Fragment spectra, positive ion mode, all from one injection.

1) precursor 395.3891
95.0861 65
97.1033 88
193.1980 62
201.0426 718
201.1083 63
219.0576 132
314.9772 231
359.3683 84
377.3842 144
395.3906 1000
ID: Neutral losses: 2 H2O to 359.3683. Low-mass fragments fit 95.0861 C7H11+. Retention time: 5.4 min.

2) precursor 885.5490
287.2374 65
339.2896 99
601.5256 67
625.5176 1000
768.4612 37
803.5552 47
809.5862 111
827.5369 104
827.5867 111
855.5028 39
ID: Ion C47H82O13P+, likely [M+H]+ of C47H81O13P; structure open. Retention time: 5.6 min.
Peak assignments: 287.2374: C20H31O+ | 339.2896: C21H39O3+

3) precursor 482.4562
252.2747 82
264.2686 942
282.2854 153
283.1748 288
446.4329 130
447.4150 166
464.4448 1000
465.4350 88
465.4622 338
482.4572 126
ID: A weak lead: Cer 30:1;O2, C30H59NO3, [M+H]+. A better scan would help confirm this. Retention time: 5.6 min.
Peak assignments: 264.2686: C18H34N+ | 464.4448: C30H58NO2+ (loss of H2O) | 482.4572: C30H60NO3+ precursor

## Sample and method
Organism: Mus musculus
Health: diabetic
Method: positive ion mode
Genotype: db/db diabetic
Material: Plasma
Title: Metabolomics Workbench ST000667 - GNPS - Diabetic Microvascular Plasma/Tissue Comparison
